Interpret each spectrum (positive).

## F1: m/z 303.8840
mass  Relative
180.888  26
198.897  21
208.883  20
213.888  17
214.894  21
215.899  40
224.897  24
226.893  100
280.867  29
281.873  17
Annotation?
Reads as inorganic or metal-containing ion. Confidence 0.80. RT = 627 s

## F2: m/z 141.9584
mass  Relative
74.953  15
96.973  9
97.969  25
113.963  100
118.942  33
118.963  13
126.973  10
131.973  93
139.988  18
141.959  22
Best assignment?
Reads as inorganic or metal-containing ion. Confidence 0.80. RT = 627 s

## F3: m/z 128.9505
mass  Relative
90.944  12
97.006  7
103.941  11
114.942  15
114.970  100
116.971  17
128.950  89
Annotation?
Reads as inorganic or metal-containing ion. Confidence 0.80. RT = 628 s

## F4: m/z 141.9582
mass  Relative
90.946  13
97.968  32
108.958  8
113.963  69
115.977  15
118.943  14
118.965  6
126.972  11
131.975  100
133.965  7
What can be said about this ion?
Reads as inorganic or metal-containing ion. Confidence 0.80. RT = 628 s

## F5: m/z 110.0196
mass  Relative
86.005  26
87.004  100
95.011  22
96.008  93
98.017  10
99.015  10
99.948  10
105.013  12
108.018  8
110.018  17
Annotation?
Likely magnesium adduct ion: MgC2H7O2Na+. This scan alone may not settle the call. Confidence 0.80. RT = 628 s

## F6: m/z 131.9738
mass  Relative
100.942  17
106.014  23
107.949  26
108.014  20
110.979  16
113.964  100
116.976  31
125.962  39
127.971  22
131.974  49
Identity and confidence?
Reads as inorganic or metal-containing ion. This scan alone may not settle the call. Confidence 0.78. RT = 629 s

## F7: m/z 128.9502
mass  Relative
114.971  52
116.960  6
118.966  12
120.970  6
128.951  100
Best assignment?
Tentative composition C2H3Cl2O2+. This scan alone may not settle the call. RT = 629 s

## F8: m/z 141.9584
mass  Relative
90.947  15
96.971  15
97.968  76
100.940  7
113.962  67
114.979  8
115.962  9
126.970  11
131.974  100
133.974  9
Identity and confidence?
Reads as inorganic or metal-containing ion. Confidence 0.80. RT = 629 s

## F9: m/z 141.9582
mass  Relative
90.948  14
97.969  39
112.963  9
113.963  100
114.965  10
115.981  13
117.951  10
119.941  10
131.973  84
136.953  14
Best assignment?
Reads as inorganic or metal-containing ion. Confidence 0.80. RT = 630 s

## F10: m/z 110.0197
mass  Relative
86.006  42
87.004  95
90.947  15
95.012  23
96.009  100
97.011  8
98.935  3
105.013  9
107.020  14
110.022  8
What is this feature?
Likely magnesium adduct ion: MgC2H7O2Na+. This scan alone may not settle the call. Confidence 0.80. RT = 630 s

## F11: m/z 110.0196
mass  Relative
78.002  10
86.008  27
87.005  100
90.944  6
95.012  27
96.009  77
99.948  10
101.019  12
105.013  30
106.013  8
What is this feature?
Likely magnesium adduct ion: MgC2H7O2Na+. This scan alone may not settle the call. Confidence 0.79. RT = 630 s

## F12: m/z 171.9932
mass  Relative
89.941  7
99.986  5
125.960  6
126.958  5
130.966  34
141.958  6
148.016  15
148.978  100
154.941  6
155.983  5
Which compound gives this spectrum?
Reads as inorganic or metal-containing ion. Confidence 0.80. RT = 631 s

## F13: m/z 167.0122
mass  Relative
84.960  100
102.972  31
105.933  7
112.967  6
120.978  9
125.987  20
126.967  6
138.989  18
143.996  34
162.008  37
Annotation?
Reads as inorganic or metal-containing ion. Confidence 0.80. RT = 632 s

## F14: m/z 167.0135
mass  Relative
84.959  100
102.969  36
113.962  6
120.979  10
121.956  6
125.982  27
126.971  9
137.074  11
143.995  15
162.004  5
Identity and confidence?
Reads as inorganic or metal-containing ion. Confidence 0.80. RT = 633 s

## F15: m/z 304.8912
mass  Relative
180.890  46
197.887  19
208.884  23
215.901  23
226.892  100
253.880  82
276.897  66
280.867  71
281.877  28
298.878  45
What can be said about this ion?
Reads as inorganic or metal-containing ion. Confidence 0.80. RT = 633 s

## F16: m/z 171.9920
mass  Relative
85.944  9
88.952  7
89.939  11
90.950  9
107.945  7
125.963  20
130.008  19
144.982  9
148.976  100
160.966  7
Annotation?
Reads as inorganic or metal-containing ion. This scan alone may not settle the call. Confidence 0.76. RT = 633 s

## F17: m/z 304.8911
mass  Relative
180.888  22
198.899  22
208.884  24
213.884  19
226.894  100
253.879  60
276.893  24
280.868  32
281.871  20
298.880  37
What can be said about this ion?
Reads as inorganic or metal-containing ion. Confidence 0.80. RT = 634 s

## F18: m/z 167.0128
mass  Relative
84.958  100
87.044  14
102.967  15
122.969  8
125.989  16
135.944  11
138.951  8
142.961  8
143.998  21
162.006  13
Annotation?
Likely manganese adduct ion: MnC6H10NO+. Confidence 0.63. RT = 634 s

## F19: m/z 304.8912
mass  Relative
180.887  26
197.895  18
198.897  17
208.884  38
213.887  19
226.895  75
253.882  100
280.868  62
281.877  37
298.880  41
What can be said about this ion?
Reads as inorganic or metal-containing ion. Confidence 0.80. RT = 635 s

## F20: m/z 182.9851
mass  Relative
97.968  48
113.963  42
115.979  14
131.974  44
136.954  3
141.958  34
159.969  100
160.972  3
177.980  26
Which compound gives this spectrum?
Reads as inorganic or metal-containing ion. Confidence 0.80. RT = 636 s

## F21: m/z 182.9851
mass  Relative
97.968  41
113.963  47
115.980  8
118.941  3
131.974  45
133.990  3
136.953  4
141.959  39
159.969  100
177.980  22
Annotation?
Reads as inorganic or metal-containing ion. Confidence 0.80. RT = 637 s

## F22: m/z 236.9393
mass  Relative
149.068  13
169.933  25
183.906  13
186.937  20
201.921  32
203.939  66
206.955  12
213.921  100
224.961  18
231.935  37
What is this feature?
Reads as inorganic or metal-containing ion. This scan alone may not settle the call. Confidence 0.78. RT = 637 s

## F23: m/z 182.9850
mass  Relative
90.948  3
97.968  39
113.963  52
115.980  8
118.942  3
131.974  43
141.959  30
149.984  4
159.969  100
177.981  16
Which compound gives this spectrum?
Reads as inorganic or metal-containing ion. Confidence 0.80. RT = 637 s

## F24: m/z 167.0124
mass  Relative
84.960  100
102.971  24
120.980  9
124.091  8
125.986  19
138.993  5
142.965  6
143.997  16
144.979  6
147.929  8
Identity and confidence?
Reads as inorganic or metal-containing ion. Confidence 0.80. RT = 638 s

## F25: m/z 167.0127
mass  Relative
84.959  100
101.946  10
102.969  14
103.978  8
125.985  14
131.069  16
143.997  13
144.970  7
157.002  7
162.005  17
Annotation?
Reads as inorganic or metal-containing ion. Confidence 0.80. RT = 638 s

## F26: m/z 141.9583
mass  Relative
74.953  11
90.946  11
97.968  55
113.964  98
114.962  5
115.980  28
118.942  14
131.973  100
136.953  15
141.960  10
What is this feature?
Reads as inorganic or metal-containing ion. Confidence 0.80. RT = 639 s

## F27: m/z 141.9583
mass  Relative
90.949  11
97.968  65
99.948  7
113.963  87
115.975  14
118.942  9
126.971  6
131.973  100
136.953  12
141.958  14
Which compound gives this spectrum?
Reads as inorganic or metal-containing ion. Confidence 0.80. RT = 640 s

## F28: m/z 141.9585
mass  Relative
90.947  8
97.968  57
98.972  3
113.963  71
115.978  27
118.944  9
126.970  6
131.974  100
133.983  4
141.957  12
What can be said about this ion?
Reads as inorganic or metal-containing ion. Confidence 0.80. RT = 641 s

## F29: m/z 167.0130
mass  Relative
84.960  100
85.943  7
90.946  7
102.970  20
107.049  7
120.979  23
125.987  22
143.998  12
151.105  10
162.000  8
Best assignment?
Reads as inorganic or metal-containing ion. Confidence 0.80. RT = 642 s

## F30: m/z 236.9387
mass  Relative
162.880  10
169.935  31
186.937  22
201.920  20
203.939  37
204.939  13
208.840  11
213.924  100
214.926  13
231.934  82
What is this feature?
Reads as inorganic or metal-containing ion. Confidence 0.80. RT = 642 s

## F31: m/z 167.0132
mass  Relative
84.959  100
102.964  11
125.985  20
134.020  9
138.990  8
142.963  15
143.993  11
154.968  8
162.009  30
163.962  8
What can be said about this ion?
Likely manganese adduct ion: MnC6H10NO+. Confidence 0.63. RT = 643 s

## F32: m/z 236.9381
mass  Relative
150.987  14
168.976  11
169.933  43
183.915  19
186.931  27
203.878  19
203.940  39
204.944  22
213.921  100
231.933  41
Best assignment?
Reads as inorganic or metal-containing ion. This scan alone may not settle the call. Confidence 0.78. RT = 643 s

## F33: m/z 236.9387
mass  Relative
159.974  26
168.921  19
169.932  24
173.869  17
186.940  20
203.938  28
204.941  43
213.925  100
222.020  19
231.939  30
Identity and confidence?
Reads as inorganic or metal-containing ion. This scan alone may not settle the call. Confidence 0.78. RT = 644 s

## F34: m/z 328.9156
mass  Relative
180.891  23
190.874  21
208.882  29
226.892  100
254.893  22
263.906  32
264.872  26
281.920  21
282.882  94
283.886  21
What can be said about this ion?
Reads as inorganic or metal-containing ion. This scan alone may not settle the call. Confidence 0.78. RT = 644 s

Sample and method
Species: Homo sapiens
Acquired on: maXis
Material: feces (swab extract)
Extract: 90% ethanol
Dataset: AMG 500 09202016
Keywords: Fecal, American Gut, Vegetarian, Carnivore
